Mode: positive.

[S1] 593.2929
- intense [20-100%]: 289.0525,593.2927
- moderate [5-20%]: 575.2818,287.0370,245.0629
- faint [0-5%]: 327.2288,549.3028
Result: C29H46NaO11+; most likely C29H46O11 as [M+Na]+. No structure assigned. tR 5.8 min.

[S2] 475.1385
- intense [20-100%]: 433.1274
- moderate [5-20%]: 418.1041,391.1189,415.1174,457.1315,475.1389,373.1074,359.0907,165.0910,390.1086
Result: Peaks explained: 415.1174 C25H19O6+, 391.1189 C23H19O6+, 373.1074 C23H17O5+, 165.0910 C10H13O2+. C27H23O8+; most likely C27H22O8 as [M+H]+. No structure assigned. tR 5.8 min.

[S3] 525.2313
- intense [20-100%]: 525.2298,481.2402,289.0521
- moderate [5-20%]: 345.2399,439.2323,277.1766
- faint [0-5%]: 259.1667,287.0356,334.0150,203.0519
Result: Precursor loses C3H2O3 to 439.2323. Tentative composition C24H38NaO11+. Another ion of the same compound would help confirm this. tR 5.9 min.

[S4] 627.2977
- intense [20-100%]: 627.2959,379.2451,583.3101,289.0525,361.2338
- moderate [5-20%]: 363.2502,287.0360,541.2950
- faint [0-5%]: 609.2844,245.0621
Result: Precursor loses CO2 to 583.3101. No confident formula. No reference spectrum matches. tR 5.9 min.

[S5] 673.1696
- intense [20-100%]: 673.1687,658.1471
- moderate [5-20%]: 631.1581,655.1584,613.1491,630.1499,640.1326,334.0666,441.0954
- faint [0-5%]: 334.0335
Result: C39H29O11+; most likely C39H28O11 as [M+H]+. No structure assigned. tR 5.9 min.

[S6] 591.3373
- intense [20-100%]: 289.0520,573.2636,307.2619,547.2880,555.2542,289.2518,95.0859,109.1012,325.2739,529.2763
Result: Tentative composition C29H51O12+. Another ion of the same compound would help confirm this. tR 5.8 min.

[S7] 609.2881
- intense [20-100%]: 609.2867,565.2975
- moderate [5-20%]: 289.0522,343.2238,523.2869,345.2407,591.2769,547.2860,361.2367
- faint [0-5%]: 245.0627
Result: Peaks explained: 361.2367 C20H34NaO4+, 345.2407 C20H34NaO3+. C29H46NaO12+; most likely C29H46O12 as [M+Na]+. No structure assigned. tR 5.9 min.

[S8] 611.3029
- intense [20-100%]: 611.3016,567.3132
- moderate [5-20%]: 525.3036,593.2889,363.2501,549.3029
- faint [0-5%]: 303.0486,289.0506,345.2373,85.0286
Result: Precursor loses C3H2O3 to 525.3036. C29H48NaO12+; most likely C29H48O12 as [M+Na]+. No structure assigned. tR 5.9 min.

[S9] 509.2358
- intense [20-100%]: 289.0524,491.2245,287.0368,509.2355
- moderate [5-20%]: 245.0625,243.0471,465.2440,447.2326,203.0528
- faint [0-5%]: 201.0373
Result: C24H38NaO10+; most likely C24H38O10 as [M+Na]+. No structure assigned. tR 5.9 min.

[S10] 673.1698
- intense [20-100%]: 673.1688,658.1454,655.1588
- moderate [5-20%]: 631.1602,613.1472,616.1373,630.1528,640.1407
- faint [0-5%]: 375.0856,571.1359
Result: Precursor loses C2H2O to 631.1602. C39H29O11+; most likely C39H28O11 as [M+H]+. No structure assigned. tR 5.9 min.

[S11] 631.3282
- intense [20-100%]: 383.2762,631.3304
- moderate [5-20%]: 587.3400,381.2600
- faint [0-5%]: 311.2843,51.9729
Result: Precursor loses CO2 to 587.3400. Tentative composition C29H52NaO13+. Another ion of the same compound would help confirm this. tR 5.9 min.

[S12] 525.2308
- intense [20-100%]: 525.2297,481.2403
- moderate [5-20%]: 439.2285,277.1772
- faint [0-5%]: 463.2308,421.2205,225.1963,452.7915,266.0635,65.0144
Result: C24H38NaO11+; most likely C24H38O11 as [M+Na]+. No structure assigned. tR 5.8 min.

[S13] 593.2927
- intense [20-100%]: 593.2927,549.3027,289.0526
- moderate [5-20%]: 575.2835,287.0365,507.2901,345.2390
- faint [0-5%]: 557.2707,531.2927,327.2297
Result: Precursor loses H2O to 575.2835. Composition C29H46NaO11+; not identified further. tR 5.9 min.

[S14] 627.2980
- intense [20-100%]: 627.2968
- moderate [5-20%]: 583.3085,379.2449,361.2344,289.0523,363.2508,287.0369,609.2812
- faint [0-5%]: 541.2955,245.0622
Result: C29H48NaO13+; most likely C29H48O13 as [M+Na]+. No structure assigned. tR 6.0 min.

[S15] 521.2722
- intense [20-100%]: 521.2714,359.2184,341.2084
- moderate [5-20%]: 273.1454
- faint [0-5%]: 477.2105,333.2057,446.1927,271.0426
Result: Tentative composition C26H42NaO9+. tR 5.9 min.

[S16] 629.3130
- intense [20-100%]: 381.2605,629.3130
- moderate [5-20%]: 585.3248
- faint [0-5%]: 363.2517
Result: Precursor loses CO2 to 585.3248. Tentative composition C29H50NaO13+. tR 6.0 min.

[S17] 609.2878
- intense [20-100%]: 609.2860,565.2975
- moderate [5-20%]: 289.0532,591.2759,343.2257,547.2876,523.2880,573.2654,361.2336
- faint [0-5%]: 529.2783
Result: Precursor loses C3H2O3 to 523.2880. C29H46NaO12+; most likely C29H46O12 as [M+Na]+. No structure assigned. tR 5.8 min.

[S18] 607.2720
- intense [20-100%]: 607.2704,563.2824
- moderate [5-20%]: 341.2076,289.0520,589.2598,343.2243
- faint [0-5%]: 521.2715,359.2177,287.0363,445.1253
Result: Peaks explained: 563.2824 C28H44NaO10+, 343.2243 C20H32NaO3+. C29H44NaO12+; most likely C29H44O12 as [M+Na]+. No structure assigned. tR 5.8 min.

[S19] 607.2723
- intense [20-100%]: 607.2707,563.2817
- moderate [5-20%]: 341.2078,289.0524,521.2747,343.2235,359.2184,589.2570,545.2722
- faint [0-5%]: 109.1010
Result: Precursor loses C3H2O3 to 521.2747. Fragment formulas: 545.2722 C28H42NaO9+, 109.1010 C8H13+. C29H44NaO12+; most likely C29H44O12 as [M+Na]+. No structure assigned. tR 5.9 min.

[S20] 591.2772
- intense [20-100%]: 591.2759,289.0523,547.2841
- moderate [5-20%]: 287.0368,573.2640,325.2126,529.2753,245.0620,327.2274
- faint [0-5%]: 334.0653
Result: Tentative composition C29H44NaO11+. Another ion of the same compound would help confirm this. tR 5.9 min.

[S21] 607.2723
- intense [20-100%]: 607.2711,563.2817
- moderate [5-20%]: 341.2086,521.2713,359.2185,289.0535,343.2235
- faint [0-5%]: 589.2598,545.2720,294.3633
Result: Fragments: 545.2720 C28H42NaO9+, 341.2086 C20H30NaO3+, 289.0535 C9H14NaO9+. C29H44NaO12+; most likely C29H44O12 as [M+Na]+. No structure assigned. tR 5.9 min.

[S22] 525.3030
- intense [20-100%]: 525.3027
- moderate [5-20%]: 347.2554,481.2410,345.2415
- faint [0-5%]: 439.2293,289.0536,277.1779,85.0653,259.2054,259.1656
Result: Precursor loses C6H12O6 to 345.2415. Tentative composition C26H46NaO9+. Another ion of the same compound would help confirm this. (p = 0.62). tR 5.9 min.

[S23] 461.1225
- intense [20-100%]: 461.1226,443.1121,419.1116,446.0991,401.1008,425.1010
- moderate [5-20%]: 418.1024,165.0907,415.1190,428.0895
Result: Fragment formulas: 443.1121 C26H19O7+, 415.1190 C25H19O6+, 165.0907 C10H13O2+. C26H21O8+; most likely C26H20O8 as [M+H]+. No structure assigned. tR 5.9 min.

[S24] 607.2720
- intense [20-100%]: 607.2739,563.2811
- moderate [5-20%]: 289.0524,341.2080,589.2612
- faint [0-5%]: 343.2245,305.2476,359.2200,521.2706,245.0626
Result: C29H44NaO12+; most likely C29H44O12 as [M+Na]+. No structure assigned. tR 5.9 min.

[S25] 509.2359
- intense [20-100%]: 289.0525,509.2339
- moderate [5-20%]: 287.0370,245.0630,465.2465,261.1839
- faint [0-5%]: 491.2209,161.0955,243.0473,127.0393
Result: C24H38NaO10+; most likely C24H38O10 as [M+Na]+. No structure assigned. tR 5.8 min.

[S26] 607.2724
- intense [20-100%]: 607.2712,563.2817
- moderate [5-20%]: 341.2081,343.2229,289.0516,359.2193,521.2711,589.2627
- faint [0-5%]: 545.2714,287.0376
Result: Precursor loses H2O to 589.2627. Assigned ions: 589.2627 C29H42NaO11+, 359.2193 C20H32NaO4+, 287.0376 C9H12NaO9+. C29H44NaO12+; most likely C29H44O12 as [M+Na]+. No structure assigned. tR 5.9 min.

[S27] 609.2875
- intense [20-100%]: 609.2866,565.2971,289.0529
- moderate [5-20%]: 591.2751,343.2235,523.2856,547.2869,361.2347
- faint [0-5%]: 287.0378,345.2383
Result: C29H46NaO12+; most likely C29H46O12 as [M+Na]+. No structure assigned. tR 5.8 min.

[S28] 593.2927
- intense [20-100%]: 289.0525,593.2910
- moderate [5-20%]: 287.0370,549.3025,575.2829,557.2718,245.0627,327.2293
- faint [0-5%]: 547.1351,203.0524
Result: Precursor loses H2O to 575.2829. C29H46NaO11+; most likely C29H46O11 as [M+Na]+. No structure assigned. tR 6.0 min.

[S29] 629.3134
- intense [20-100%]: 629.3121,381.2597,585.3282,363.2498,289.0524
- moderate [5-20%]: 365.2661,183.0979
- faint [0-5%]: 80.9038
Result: Tentative composition C29H50NaO13+. A better scan would help confirm this. tR 5.8 min.

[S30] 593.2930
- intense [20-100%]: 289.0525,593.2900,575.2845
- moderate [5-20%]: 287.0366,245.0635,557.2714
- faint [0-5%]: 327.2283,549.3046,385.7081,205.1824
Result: Precursor loses H2O to 575.2845. C29H46NaO11+; most likely C29H46O11 as [M+Na]+. No structure assigned. tR 5.8 min.

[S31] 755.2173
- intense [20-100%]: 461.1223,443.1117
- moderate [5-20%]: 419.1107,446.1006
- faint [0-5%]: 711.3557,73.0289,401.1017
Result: C37H39O17+; most likely C37H38O17 as [M+H]+. No structure assigned. tR 5.9 min.

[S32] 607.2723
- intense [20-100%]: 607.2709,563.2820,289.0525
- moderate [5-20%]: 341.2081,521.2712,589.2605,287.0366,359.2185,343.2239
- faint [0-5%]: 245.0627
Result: C29H44NaO12+; most likely C29H44O12 as [M+Na]+. No structure assigned. tR 5.9 min.

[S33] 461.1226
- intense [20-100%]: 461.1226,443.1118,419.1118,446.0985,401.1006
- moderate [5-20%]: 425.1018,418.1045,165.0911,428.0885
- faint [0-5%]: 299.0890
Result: Precursor loses 2 H2O to 425.1018. C26H21O8+; most likely C26H20O8 as [M+H]+. No structure assigned. tR 5.8 min.

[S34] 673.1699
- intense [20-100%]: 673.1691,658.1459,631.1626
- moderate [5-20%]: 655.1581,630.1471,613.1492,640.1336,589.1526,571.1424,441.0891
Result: Precursor loses C2H2O to 631.1626. C39H29O11+; most likely C39H28O11 as [M+H]+. No structure assigned. tR 5.8 min.

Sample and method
Organism or sample type: Tradescantia
Mass spectrometer: Orbitrap Fusion
Material: leaf
Setting: botanical garden, adult live plants
Dataset: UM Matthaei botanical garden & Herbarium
Tags: Plant peptides
